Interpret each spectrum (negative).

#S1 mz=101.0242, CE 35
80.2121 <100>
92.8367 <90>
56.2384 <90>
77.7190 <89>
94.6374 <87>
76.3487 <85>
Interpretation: Tentative composition C4H5O3-. A better scan would help confirm this. Much of the strong signal is not assigned to this ion. The spectrum may be mixed. Eluted at 203 s.

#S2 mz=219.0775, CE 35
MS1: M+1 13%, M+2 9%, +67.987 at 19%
157.0768 <100> (C10H9N2- (CH2O3 lost))
154.9467 <10>
219.0775 <8> (C11H11N2O3- precursor)
99.9291 <7>
89.0243 <6> (C3H5O3-)
85.9734 <5>
74.8900 <5>
78.9730 <5>
Interpretation: Likely formula C11H12N2O3 ([M-H]-, ion C11H11N2O3-). A better scan would help confirm this. Confidence 0.92. Eluted at 206 s.
Chance of each structure for C11H12N2O3 [M-H]-: O=C(O)C1CC2(O)c3ccccc3NC2N1 27%; Oxindolylalanine, NC(CC1C(=O)Nc2ccccc21)C(=O)O 18%; O=C(O)C1CC2c3ccccc3NOC2N1 6%; not listed 49%

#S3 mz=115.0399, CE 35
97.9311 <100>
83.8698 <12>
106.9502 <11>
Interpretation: Ion formula C5H7O3-; adduct and structure open. A better scan would help confirm this. Much of the strong signal is not assigned to this ion. The spectrum may be mixed. Eluted at 205 s.

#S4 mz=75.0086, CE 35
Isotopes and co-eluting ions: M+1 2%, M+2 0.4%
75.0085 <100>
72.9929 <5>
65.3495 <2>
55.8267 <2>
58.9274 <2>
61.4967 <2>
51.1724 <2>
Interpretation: Ion formula C2H3O3-; adduct and structure open. A better scan would help confirm this. Eluted at 206 s.

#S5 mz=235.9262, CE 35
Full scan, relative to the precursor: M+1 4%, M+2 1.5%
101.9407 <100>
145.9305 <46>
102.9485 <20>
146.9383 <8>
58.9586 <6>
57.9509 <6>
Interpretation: Likely inorganic or metal-containing ion. Confidence 0.80. Eluted at 206 s.

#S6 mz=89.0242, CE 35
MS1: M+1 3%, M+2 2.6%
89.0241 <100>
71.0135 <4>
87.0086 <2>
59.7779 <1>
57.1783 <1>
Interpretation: Likely formula C3H6O3 ([M-H]-, ion C3H5O3-). Eluted at 202 s.

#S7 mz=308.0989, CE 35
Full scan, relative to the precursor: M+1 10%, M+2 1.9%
87.0085 <100> (C3H3O3-)
98.0609 <15> (C5H8NO-)
170.0457 <9> (C7H8NO4-)
82.0868 <4>
120.9420 <4>
115.1034 <4>
155.8142 <4>
293.2634 <4>
192.8336 <4>
105.9659 <3>
238.8691 <3>
Interpretation: Tentatively N-acetylneuraminate, CC(=O)NC1C(O)CC(O)(C(=O)O)OC1C(O)C(O)CO (C11H19NO9, [M-H]-). Confidence 0.52. Eluted at 201 s.
Chance of each structure for C11H19NO9 [M-H]-: N-acetylneuraminate, CC(=O)NC1C(O)CC(O)(C(=O)O)OC1C(O)C(O)CO 52%; Aceneuramic acid, CC(=O)NC(C(O)CC(=O)C(=O)O)C(O)C(O)C(O)CO 8%; not listed 40%

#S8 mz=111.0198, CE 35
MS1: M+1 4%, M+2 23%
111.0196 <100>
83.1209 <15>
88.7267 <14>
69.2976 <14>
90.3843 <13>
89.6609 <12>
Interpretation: Tentative composition C4H3N2O2-. A better scan would help confirm this. Eluted at 203 s.

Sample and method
Sample origin: Homo sapiens
MS platform: Thermo Fusion Tribrid Orbitrap
Study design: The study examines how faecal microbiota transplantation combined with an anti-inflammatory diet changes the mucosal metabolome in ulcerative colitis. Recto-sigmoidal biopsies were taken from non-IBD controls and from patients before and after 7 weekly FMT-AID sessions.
Sample: material: colon biopsy; treatment: before FMT-AID; clinical group: ulcerative colitis; chromatography: Reversed phase; ACQUITY UPLC CSH C18 (100 x 1 mm, 1.7 um); sample source: Biopsy
Title: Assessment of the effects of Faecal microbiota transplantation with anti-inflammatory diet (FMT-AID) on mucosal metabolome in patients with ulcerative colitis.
